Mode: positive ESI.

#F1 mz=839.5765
133.086 1 C6H13O3+
837.566 1
839.576 100 precursor
Interpretation: Best ion formula, uncertain: C41H84NaO15+. This scan alone may not settle the call. Observed at 7.4 min.
Candidates for C41H84O15 [M+Na]+, with the chance of each: CCCCCCCCCCCCCOCCOCCOCCOCCOCCOCCOCCOCCOCCOCCOCCOCCOCCOCCO: 29%; CC(C)CCCCCCCCCCOCCOCCOCCOCCOCCOCCOCCOCCOCCOCCOCCOCCOCCOCCO: 3%; other: 68%

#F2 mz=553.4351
85.103 6 C6H13+
87.046 4
89.060 25 C4H9O2+
131.070 6 C6H11O3+
133.086 65 C6H13O3+
134.093 7
177.112 22 C8H17O4+
221.140 7 C10H21O5+
239.140 4
283.172 3
340.221 4
371.224 5 C16H35O9+
377.214 4
419.235 4
507.288 3
519.345 5
527.816 4
550.326 4
551.357 100
551.838 6
Interpretation: C29H61O9+; most likely C29H60O9 as [M+H]+. No structure assigned. Class: Organooxygen compounds. Observed at 7.3 min.
Candidates for C29H60O9 [M+H]+, with the chance of each: CCCCCCCCCCCCCOCCOCCOCCOCCOCCOCCOCCOCCO: 24%; other: 76%

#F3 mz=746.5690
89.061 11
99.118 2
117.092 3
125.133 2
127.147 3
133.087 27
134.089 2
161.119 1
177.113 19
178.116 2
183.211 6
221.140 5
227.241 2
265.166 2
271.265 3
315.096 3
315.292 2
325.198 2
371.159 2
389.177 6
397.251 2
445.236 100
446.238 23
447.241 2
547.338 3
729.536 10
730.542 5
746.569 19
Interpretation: Best ion formula, uncertain: C37H80NO13+. This scan alone may not settle the call. Some main peaks are unassigned, so the spectrum may be mixed. Observed at 7.4 min.

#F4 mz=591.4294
81.071 2
393.354 2
411.364 100 C29H47O+
412.369 31
413.367 3
429.374 3
430.375 2
589.431 36
591.434 2
Interpretation: C35H59O7+; most likely C35H58O7 as [M+H]+. No structure assigned. This scan alone may not settle the call. Observed at 8.0 min.
Candidates for C35H58O7 [M+H]+, with the chance of each: CCC(CCC(C)C1CCC2C3C(=O)C=C4CC(OC5OC(CO)C(O)C(O)C5O)CCC4(C)C3CCC12C)C(C)C: 38%; other: 62%

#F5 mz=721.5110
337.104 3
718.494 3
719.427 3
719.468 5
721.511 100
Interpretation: Best ion formula, uncertain: C36H74NaO12+. This ion alone may not settle the call. Observed at 7.9 min.

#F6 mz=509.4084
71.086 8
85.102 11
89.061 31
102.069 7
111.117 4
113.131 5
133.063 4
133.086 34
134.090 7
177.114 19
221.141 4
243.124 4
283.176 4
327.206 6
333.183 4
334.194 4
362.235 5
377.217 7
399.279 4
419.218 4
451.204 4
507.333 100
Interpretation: Composition C27H57O8+; not identified further. This scan alone may not settle the call. Observed at 7.3 min.

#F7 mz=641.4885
85.104 14
87.045 8 C4H7O2+
89.061 44 C4H9O2+
90.064 4
99.118 5 C7H15+
111.119 6
113.134 9 C8H17+
117.092 12 C6H13O2+
133.086 100 C6H13O3+
134.089 14
175.097 8 C8H15O4+
177.113 44 C8H17O4+
178.116 7
183.212 8 C13H27+
221.141 9 C10H21O5+
227.239 5 C15H31O+
271.259 5
277.096 6
315.293 5 C19H39O3+
340.223 5
384.753 5
406.759 6
415.255 6 C18H39O10+
459.287 10
592.394 6
597.464 5 C31H65O10+
638.391 12
639.409 19
Interpretation: C33H69O11+; most likely C33H68O11 as [M+H]+. No structure assigned. Class: Organooxygen compounds. This scan alone may not settle the call. Observed at 7.3 min.
Candidates for C33H68O11 [M+H]+, with the chance of each: C13-Alcohol-10-ethoxylate, CCCCCCCCCCCCCOCCOCCOCCOCCOCCOCCOCCOCCOCCOCCO: 27%; other: 73%

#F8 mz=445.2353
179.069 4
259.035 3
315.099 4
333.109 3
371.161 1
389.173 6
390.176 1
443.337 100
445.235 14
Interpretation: Best ion formula, uncertain: C20H39NaO7P+. This scan alone may not settle the call. Some main peaks are unassigned, so the spectrum may be mixed. Observed at 7.4 min.

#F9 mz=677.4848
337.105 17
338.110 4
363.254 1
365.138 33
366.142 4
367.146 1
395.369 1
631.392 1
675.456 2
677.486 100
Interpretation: Best ion formula, uncertain: C34H70NaO11+. This ion alone may not settle the call. Observed at 7.8 min.

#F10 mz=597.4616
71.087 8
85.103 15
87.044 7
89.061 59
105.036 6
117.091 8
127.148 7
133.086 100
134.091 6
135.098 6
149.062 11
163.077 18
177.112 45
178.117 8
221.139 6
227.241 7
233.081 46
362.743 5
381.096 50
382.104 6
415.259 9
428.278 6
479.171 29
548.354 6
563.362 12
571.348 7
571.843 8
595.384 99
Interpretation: Best ion formula, uncertain: C31H65O10+. This scan alone may not settle the call. Observed at 7.3 min.

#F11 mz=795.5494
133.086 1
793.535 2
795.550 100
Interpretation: Best ion formula, uncertain: C39H80NaO14+. This ion alone may not settle the call. Observed at 7.2 min.

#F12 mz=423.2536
106.989 1
134.985 13 C3H4O4P+
152.995 50 C3H6O5P+
153.998 2
162.979 37 C4H4O5P+
163.983 2
171.006 1
180.990 100 C4H6O6P+
181.993 4
182.995 1
199.001 14
237.052 4 C8H14O6P+
255.063 1
311.128 1
Interpretation: [M+H]+ of C20H39O7P; best candidate, uncertain: dibutyl 2-dibutoxyphosphorylbutanedioate, CCCCOC(=O)CC(C(=O)OCCCC)P(=O)(OCCCC)OCCCC. This scan alone may not settle the call. Observed at 7.5 min.
Candidates for C20H39O7P [M+H]+, with the chance of each: dibutyl 2-dibutoxyphosphorylbutanedioate, CCCCOC(=O)CC(C(=O)OCCCC)P(=O)(OCCCC)OCCCC: 57%; other: 43%

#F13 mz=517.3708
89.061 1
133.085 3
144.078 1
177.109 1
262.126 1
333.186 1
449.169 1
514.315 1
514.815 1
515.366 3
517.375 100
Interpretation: Likely Dodecylheptaglycol, CCCCCCCCCCCCOCCOCCOCCOCCOCCOCCOCCO or a close isomer (C26H54O8, [M+Na]+). Observed at 7.3 min.

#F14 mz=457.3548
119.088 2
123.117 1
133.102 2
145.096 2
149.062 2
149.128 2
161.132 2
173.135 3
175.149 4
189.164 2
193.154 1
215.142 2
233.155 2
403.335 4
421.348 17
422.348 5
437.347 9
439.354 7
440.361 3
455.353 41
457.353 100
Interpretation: Best ion formula, uncertain: C30H47O3+. The selected precursor is its M+2 isotope peak. Observed at 8.0 min.

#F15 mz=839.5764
133.087 1 C6H13O3+
837.546 1
839.576 100 precursor
Interpretation: Best ion formula, uncertain: C41H84NaO15+. This scan alone may not settle the call. Observed at 7.3 min.
Candidates for C41H84O15 [M+Na]+, with the chance of each: CCCCCCCCCCCCCOCCOCCOCCOCCOCCOCCOCCOCCOCCOCCOCCOCCOCCOCCO: 29%; CC(C)CCCCCCCCCCOCCOCCOCCOCCOCCOCCOCCOCCOCCOCCOCCOCCOCCOCCO: 3%; other: 68%

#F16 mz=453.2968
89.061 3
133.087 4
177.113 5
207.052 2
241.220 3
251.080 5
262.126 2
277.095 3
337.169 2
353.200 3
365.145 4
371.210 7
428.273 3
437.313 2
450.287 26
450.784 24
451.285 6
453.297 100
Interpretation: Best ion formula, uncertain: C27H42NaO4+. This ion alone may not settle the call. Observed at 7.2 min.

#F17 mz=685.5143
83.086 5 C6H11+
85.102 8 C6H13+
89.061 34 C4H9O2+
99.118 5 C7H15+
113.132 11 C8H17+
117.090 12 C6H13O2+
127.149 9 C9H19+
133.086 100 C6H13O3+
134.091 12
151.113 5 C10H15O+
161.117 4 C8H17O3+
175.095 5
177.113 44 C8H17O4+
183.214 9
221.139 7 C10H21O5+
265.165 7 C12H25O6+
341.267 5 C20H37O4+
355.285 10 C21H39O4+
356.289 6
362.234 6
450.281 5
503.310 5 C22H47O12+
619.444 14 C33H63O10+
636.416 8
682.431 7
682.901 5
683.437 17
683.912 6
Interpretation: C35H73O12+; most likely C35H72O12 as [M+H]+. No structure assigned. Class: Organooxygen compounds. Observed at 7.3 min.
Candidates for C35H72O12 [M+H]+, with the chance of each: CCCCCCCCCCCCCOCCOCCOCCOCCOCCOCCOCCOCCOCCOCCOCCO: 42%; CC(C)CCCCCCCCCCOCCOCCOCCOCCOCCOCCOCCOCCOCCOCCOCCO: 5%; other: 53%

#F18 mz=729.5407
85.102 14 C6H13+
87.047 4
89.061 44 C4H9O2+
99.120 7
111.118 4 C8H15+
113.132 10 C8H17+
117.091 10 C6H13O2+
127.152 5
131.072 4 C6H11O3+
133.087 100 C6H13O3+
134.083 4
141.165 5 C10H21+
175.096 7 C8H15O4+
177.112 50 C8H17O4+
178.114 5
183.213 13
221.141 10 C10H21O5+
227.235 5 C15H31O+
265.163 4 C12H25O6+
271.266 6 C17H35O2+
315.289 6 C19H39O3+
384.246 4
406.260 4
663.468 12 C35H67O11+
680.442 6
726.478 7
727.468 7
729.546 6
Interpretation: [M+H]+ of C37H76O13; a weak lead is CCCCCCCCCCCCCOCCOCCOCCOCCOCCOCCOCCOCCOCCOCCOCCOCCO or something close to it. Class: Organooxygen compounds. Observed at 7.4 min.
Candidates for C37H76O13 [M+H]+, with the chance of each: CCCCCCCCCCCCCOCCOCCOCCOCCOCCOCCOCCOCCOCCOCCOCCOCCO: 36%; CC(C)CCCCCCCCCCOCCOCCOCCOCCOCCOCCOCCOCCOCCOCCOCCOCCO: 6%; CCCCCCC(CCCCC)COCCOCCOCCOCCOCCOCCOCCOCCOCCOCCOCCOCCO: 5%; CCCCCCCC(CCCCC)OCCOCCOCCOCCOCCOCCOCCOCCOCCOCCOCCOCCO: 4%; other: 49%

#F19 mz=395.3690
81.071 22 C6H9+
91.056 10 C7H7+
93.072 12 C7H9+
95.085 25 C7H11+
105.070 13 C8H9+
107.087 24 C8H11+
109.101 15 C8H13+
117.070 10 C9H9+
119.087 21 C9H11+
121.102 15 C9H13+
123.119 10 C9H15+
129.071 9 C10H9+
131.085 29 C10H11+
133.101 46 C10H13+
135.118 12 C10H15+
145.101 100 C11H13+
146.104 11
147.116 47 C11H15+
149.133 16 C11H17+
157.103 26 C12H13+
159.117 70 C12H15+
161.131 12 C12H17+
173.136 28
185.134 18 C14H17+
199.149 20 C15H19+
213.164 15 C16H21+
227.182 12 C17H23+
395.371 57 precursor
Interpretation: C29H47+; most likely C29H50O2 as [M+H-2H2O]+. No structure assigned. Class: Steroids and steroid derivatives. Observed at 7.8 min.

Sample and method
Organism: Homo sapiens
Instrument: maXis
Preparation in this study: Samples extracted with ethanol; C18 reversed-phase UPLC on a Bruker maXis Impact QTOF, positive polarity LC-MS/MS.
Clinical group: healthy late preterm infant
Material: skin swab
Method: C18 RP-UPLC maXis Impact positive mode
Accession: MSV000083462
